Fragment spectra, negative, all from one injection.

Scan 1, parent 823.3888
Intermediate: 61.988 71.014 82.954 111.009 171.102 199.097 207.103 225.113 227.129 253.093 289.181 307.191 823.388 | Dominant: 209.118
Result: By mass alone: 111.009 C5H3O3-, 71.014 C3H3O2-. CE 27.5.

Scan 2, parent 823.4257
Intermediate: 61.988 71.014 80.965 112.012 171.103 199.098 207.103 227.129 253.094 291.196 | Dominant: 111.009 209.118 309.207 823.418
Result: By mass alone: 171.103 C9H15O3-, 111.009 C5H3O3-, 71.014 C3H3O2-. CE 27.5.

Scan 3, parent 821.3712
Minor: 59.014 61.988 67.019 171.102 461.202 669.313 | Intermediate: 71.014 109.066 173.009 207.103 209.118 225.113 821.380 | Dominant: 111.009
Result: By mass alone: 111.009 C5H3O3-, 109.066 C7H9O-, 71.014 C3H3O2-. CE 27.5.

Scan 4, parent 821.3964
Minor: 67.019 [C4H3O-] 87.009 112.012 | Intermediate: 173.009 [C6H5O6-] | Dominant: 111.009 [C5H3O3-]
Result: Ion C42H61O16-, likely [M-H]- of C42H62O16; structure open. Estimated probability 0.70. CE 27.5.

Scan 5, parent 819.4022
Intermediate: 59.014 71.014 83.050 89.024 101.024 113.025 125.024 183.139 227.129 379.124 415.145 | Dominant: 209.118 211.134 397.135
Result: By mass alone: 125.024 C6H5O3-, 113.025 C5H5O3-, 101.024 C4H5O3-, 89.024 C3H5O3-, 83.050 C5H7O-, 71.014 C3H3O2-, 59.014 C2H3O2-. CE 27.5.

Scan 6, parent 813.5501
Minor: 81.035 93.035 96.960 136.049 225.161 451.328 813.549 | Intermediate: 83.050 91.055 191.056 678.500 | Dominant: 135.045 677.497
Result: By mass alone: 91.055 C7H7-, 83.050 C5H7O-. CE 27.5.

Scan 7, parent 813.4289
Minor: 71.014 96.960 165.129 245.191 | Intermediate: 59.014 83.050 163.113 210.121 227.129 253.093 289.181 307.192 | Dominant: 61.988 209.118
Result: By mass alone: 163.113 C11H15O-, 83.050 C5H7O-, 59.014 C2H3O2-. CE 27.5.

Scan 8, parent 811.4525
Minor: 767.425 [C37H67O14S- (C2H4O lost)] 779.385 | Intermediate: 71.014 [C3H3O2-] 78.986 [CH3O2S-] 79.957 94.981 [CH3O3S-] 122.976 [C2H3O4S-] 134.976 [C3H3O4S-] 148.991 [C4H5O4S-] 152.986 [C3H5O5S-] 164.986 [C4H5O5S-] 225.008 [C6H9O7S-] | Dominant: 80.965 [HO3S-] 811.450 [precursor]
Result: Ion formula probably C39H71O15S-. Estimated probability 0.56. CE 27.5.

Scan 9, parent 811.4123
Intermediate: 59.014 [C2H3O2-] 71.014 [C3H3O2-] 163.113 [C11H15O-] 209.118 [C12H17O3-] 245.191 [C17H25O-] 253.093 [C9H17O8-] 461.204 [C21H33O11-] 733.382 [C39H57O13- (C2H6O3 lost)] | Dominant: 109.066 [C7H9O-] 207.103 [C12H15O3-] 225.113 [C12H17O4-] 289.181 [C18H25O3-] 307.191 [C18H27O4-] 751.391 [C39H59O14- (C2H4O2 lost)]
Result: Ion formula probably C41H63O16-. Estimated probability 0.56. CE 27.5.

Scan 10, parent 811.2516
Minor: 85.030 [C4H5O2-] 111.045 [C6H7O2-] 113.024 [C5H5O3-] | Intermediate: 59.014 [C2H3O2-] 71.014 [C3H3O2-] 89.024 [C3H5O3-] 101.024 [C4H5O3-] 119.035 [C4H7O4-] 149.061 [C9H9O2-] 167.071 [C9H11O3-] 185.082 [C9H13O4-] 229.072 [C10H13O6-] 392.128 | Dominant: 391.125 [C16H23O11-]
Result: Ion formula probably C33H47O23-. Estimated probability 0.77. CE 27.5.

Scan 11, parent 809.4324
Minor: 72.993 [C2HO3-] 95.014 [C5H3O2-] 96.960 191.056 [C7H11O6-] 647.377 | Intermediate: 57.035 [C3H5O-] 59.014 [C2H3O2-] 71.014 [C3H3O2-] 85.029 [C4H5O2-] 99.009 [C4H3O3-] 113.024 [C5H5O3-] 116.929 | Dominant: 75.009 [C2H3O3-] 809.432 [precursor]
Result: [M-H]- of C42H66O15; a weak lead is CC1(C)CCC2(C(=O)O)CCC3(C)C(=CCC4C5(C)CCC(OC6OC(CO)C(O)C(O)C6OC6OC(C(=O)OO)C(O)C(O)C6O)C(C)(C)C5CCC43C)C2C1 or something close to it. Likely class: Prenol lipids. Estimated probability 0.52. CE 27.5.

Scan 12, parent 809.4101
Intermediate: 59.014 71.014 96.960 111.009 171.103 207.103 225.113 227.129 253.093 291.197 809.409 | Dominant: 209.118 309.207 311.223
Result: By mass alone: 171.103 C9H15O3-, 111.009 C5H3O3-, 71.014 C3H3O2-, 59.014 C2H3O2-. CE 27.5.

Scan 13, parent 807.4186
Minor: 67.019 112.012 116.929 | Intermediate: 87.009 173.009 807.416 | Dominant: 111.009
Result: By mass alone: 111.009 C5H3O3-, 87.009 C3H3O3-. CE 27.5.

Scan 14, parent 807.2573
Minor: 59.014 71.014 163.040 242.075 | Intermediate: 67.019 [C4H3O-] 121.030 [C7H5O2-] 211.061 [C10H11O5-] 223.061 [C11H11O5-] | Dominant: 68.998 [C3HO2-] 101.024 [C4H5O3-] 109.030 [C6H5O2-] 127.040 [C6H7O3-] 139.040 [C7H7O3-] 241.072 [C11H13O6-]
Result: Ion formula probably C34H47O22-. Estimated probability 0.73. CE 27.5.

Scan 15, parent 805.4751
Minor: 61.988 111.009 [C5H3O3-] | Dominant: 59.014 [C2H3O2-]
Result: Ion formula probably C44H69O13-. Estimated probability 0.89. CE 27.5.

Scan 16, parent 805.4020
Minor: 67.019 [C4H3O-] 112.012 | Intermediate: 173.009 [C6H5O6-] | Dominant: 111.009 [C5H3O3-]
Result: Ion formula probably C42H61O15-. Estimated probability 0.60. CE 27.5.

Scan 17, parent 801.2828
Intermediate: 59.014 [C2H3O2-] 85.030 [C4H5O2-] 93.035 [C6H5O-] 137.025 [C7H5O3-] 151.004 387.109 [C20H19O8-] 402.132 417.100 [C24H17O7-] 418.158 609.161 | Dominant: 166.027 [C8H6O4-•] 181.051 [C9H9O4-] 191.056 [C7H11O6-] 417.155
Result: Composition C36H49O20-; not identified further. Likely class: Lignan glycosides. Estimated probability 1.00. CE 27.5.

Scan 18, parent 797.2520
Intermediate: 59.014 [C2H3O2-] 71.014 [C3H3O2-] 85.030 [C4H5O2-] 113.025 [C5H5O3-] 191.056 [C7H11O6-] 267.072 [C9H15O9-] 315.072 [C13H15O9-] 334.011 700.128 | Dominant: 108.022 [C6H4O2-•] 109.030 [C6H5O2-] 152.012 [C7H4O4-•] 153.020 [C7H5O4-] 797.252 [precursor]
Result: Ion formula probably C36H45O20-. Estimated probability 0.59. CE 27.5.

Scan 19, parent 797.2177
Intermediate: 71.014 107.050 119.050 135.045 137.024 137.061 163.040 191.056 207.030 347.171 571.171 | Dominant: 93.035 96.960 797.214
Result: By mass alone: 137.024 C7H5O3-, 107.050 C7H7O-, 93.035 C6H5O-, 71.014 C3H3O2-. CE 27.5.

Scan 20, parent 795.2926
Intermediate: 59.014 [C2H3O2-] 75.009 [C2H3O3-] 89.024 [C3H5O3-] 96.960 99.009 [C4H3O3-] 111.009 [C5H3O3-] 161.134 [C12H17-] 191.056 [C7H11O6-] 249.061 [C9H13O8-] | Dominant: 71.014 [C3H3O2-] 85.029 [C4H5O2-] 113.024 [C5H5O3-] 267.072 [C9H15O9-] 795.292 [precursor]
Result: Ion formula probably C34H51O21-. Estimated probability 0.80. CE 27.5.

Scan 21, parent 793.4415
Minor: 85.030 [C4H5O2-] 106.981 [C2H3O3S-] 122.976 [C2H3O4S-] 134.976 [C3H3O4S-] | Intermediate: 71.014 [C3H3O2-] 78.986 [CH3O2S-] 79.957 94.981 [CH3O3S-] 148.991 [C4H5O4S-] 152.986 [C3H5O5S-] 164.986 [C4H5O5S-] 225.007 [C6H9O7S-] | Dominant: 80.965 [HO3S-] 793.441 [precursor]
Result: Tentatively the lipid SQDG 30:2;O2 (C39H70O14S, [M-H]-). Estimated probability 0.57. CE 27.5.

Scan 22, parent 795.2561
Minor: 85.029 [C4H5O2-] 119.035 [C4H7O4-] 121.066 [C8H9O-] 127.040 229.071 [C10H13O6-] | Intermediate: 59.014 [C2H3O2-] 71.014 [C3H3O2-] 89.024 [C3H5O3-] 101.024 [C4H5O3-] 149.061 [C9H9O2-] 167.071 [C9H11O3-] 185.082 [C9H13O4-] 392.128 | Dominant: 391.124 [C16H23O11-]
Result: Ion formula probably C33H47O22-. Estimated probability 0.81. CE 27.5.

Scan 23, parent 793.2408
Intermediate: 59.014 [C2H3O2-] 65.040 [C5H5-] 69.035 [C4H5O-] 71.014 [C3H3O2-] 89.024 [C3H5O3-] 101.024 [C4H5O3-] 121.066 [C8H9O-] 165.056 [C9H9O3-] 183.066 [C9H11O4-] 209.046 [C10H9O5-] 345.119 [C15H21O9-] 390.112 | Dominant: 139.040 [C7H7O3-] 389.109 [C16H21O11-]
Result: Ion formula probably C33H45O22-. Estimated probability 0.60. CE 27.5.

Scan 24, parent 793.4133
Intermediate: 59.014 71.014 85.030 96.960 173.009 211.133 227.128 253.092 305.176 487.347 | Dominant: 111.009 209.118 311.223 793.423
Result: By mass alone: 111.009 C5H3O3-, 85.030 C4H5O2-, 71.014 C3H3O2-, 59.014 C2H3O2-. CE 27.5.

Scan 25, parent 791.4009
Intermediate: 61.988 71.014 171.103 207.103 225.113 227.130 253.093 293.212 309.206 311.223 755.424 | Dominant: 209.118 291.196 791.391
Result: By mass alone: 171.103 C9H15O3-, 71.014 C3H3O2-. CE 27.5.

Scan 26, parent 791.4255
Minor: 122.975 [C2H3O4S-] 125.024 [C6H5O3-] | Intermediate: 61.988 71.014 [C3H3O2-] 78.986 [CH3O2S-] 79.957 94.981 [CH3O3S-] 134.976 [C3H3O4S-] 148.991 [C4H5O4S-] 152.986 [C3H5O5S-] 164.986 [C4H5O5S-] 225.007 [C6H9O7S-] | Dominant: 80.965 [HO3S-] 791.424 [precursor]
Result: Tentatively the lipid SQDG 30:3;O2 (C39H68O14S, [M-H]-). Estimated probability 0.56. CE 27.5.

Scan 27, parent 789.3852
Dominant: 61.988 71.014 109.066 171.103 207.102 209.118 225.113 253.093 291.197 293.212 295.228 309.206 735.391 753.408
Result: By mass alone: 171.103 C9H15O3-, 109.066 C7H9O-, 71.014 C3H3O2-. CE 27.5.

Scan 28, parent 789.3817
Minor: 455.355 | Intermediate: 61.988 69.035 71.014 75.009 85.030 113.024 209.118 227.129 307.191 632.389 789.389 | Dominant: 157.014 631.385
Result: By mass alone: 113.024 C5H5O3-, 85.030 C4H5O2-, 75.009 C2H3O3-, 71.014 C3H3O2-, 69.035 C4H5O-. CE 27.5.

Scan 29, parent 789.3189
Minor: 85.030 113.025 119.035 163.113 [C11H15O-] 191.056 | Intermediate: 71.014 [C3H3O2-] 89.024 [C3H5O3-] 101.024 [C4H5O3-] 207.103 [C12H15O3-] 388.169 | Dominant: 59.014 [C2H3O2-] 387.166 [C18H27O9-]
Result: Ion formula probably C36H53O19-. Estimated probability 0.57. CE 27.5.

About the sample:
Source given for the study: Gardenia jasminoides
Mass spectrometer: Q Exactive
Project: Reference metabolome of Gardenia jasminoides, several tissues, redundant spectra removed
